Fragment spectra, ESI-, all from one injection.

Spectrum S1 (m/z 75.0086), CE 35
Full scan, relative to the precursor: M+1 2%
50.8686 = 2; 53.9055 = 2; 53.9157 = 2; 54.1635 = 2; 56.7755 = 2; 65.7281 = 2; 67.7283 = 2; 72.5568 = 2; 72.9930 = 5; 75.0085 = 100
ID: Ion formula probably C2H3O3-. Eluted at 2.0 min.

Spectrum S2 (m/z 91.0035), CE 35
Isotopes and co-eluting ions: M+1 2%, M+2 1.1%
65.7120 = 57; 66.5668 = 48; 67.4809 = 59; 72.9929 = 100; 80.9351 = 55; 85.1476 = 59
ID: Ion formula probably C2H3O4-. This scan alone may not settle the call. Much of the strong signal is not assigned to this ion. Eluted at 1.9 min.

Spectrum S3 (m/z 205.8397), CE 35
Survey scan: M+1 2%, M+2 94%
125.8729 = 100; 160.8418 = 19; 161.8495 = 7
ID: Reads as inorganic or metal-containing ion. Eluted at 2.0 min.

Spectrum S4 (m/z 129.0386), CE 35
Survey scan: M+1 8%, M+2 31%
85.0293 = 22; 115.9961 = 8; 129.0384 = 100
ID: Ion formula probably C5H6NO3-. What was isolated is the M+1 isotope of that ion. Eluted at 1.9 min.

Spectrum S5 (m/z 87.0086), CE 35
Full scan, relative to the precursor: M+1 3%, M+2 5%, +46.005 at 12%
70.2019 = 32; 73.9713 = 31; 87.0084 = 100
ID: Ion formula probably C3H3O3-. This ion alone may not settle the call. Eluted at 1.9 min.

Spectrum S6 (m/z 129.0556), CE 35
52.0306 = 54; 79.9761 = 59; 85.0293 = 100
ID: Ion formula probably C6H9O3-. The spectrum may be mixed. Eluted at 2.0 min.

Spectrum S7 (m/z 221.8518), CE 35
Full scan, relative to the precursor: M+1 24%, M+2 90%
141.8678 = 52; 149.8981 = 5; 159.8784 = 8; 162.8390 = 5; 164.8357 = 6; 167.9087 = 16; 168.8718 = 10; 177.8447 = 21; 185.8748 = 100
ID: Reads as inorganic or metal-containing ion. Eluted at 2.0 min.

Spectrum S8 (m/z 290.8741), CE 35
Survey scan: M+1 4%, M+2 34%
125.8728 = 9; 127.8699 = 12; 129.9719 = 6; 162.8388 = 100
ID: Reads as inorganic or metal-containing ion. Eluted at 2.0 min.

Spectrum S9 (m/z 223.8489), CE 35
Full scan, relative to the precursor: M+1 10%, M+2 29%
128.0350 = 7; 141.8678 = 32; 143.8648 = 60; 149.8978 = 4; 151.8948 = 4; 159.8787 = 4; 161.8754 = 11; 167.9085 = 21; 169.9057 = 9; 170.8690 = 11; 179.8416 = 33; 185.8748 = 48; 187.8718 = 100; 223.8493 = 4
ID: Reads as inorganic or metal-containing ion. Eluted at 2.0 min.

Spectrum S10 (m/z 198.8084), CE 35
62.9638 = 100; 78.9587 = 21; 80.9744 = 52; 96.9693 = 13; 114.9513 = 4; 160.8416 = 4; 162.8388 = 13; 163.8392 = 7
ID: Reads as inorganic or metal-containing ion. The spectrum may be mixed. Eluted at 2.0 min.

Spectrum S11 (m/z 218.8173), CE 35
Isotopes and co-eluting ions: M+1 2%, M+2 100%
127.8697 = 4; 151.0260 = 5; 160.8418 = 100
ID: Reads as inorganic or metal-containing ion. Eluted at 2.0 min.

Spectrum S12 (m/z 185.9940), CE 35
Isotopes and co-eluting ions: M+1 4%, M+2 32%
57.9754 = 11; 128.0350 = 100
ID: Ion C5H6ClNNaO3-, likely [M+Na-2H]- of C5H8ClNO3; structure open. This ion alone may not settle the call. Eluted at 2.0 min.
Peak assignments: 128.0350 C5H6NO3- (ClNa lost)

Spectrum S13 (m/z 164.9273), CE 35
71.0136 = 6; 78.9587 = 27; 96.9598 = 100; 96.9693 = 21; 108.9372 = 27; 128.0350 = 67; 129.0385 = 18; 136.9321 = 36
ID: Reads as inorganic or metal-containing ion. The spectrum may be mixed. Eluted at 2.0 min.

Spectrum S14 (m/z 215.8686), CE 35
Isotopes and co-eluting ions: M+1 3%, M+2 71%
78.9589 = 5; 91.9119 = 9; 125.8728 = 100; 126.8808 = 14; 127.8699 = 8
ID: Reads as inorganic or metal-containing ion. Eluted at 2.0 min.

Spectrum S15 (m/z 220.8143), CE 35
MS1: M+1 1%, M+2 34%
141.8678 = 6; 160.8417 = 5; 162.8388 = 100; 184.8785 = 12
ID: Reads as inorganic or metal-containing ion. Eluted at 2.0 min.

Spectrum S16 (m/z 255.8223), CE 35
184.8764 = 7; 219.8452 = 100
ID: Reads as inorganic or metal-containing ion. Eluted at 2.0 min.

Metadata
Species: Homo sapiens
Acquired on: Thermo Fusion Tribrid Orbitrap
Preparation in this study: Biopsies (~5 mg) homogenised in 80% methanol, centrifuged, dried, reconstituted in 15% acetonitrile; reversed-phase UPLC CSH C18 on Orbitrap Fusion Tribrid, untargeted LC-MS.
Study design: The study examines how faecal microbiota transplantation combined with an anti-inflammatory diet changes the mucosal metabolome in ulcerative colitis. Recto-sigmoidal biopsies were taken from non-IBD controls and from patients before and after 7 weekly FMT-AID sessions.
Material: colon biopsy
Treatment: after FMT-AID
Clinical group: ulcerative colitis
Run details: chromatography: Reversed phase; ACQUITY UPLC CSH C18 (100 x 1 mm, 1.7 um)
Project: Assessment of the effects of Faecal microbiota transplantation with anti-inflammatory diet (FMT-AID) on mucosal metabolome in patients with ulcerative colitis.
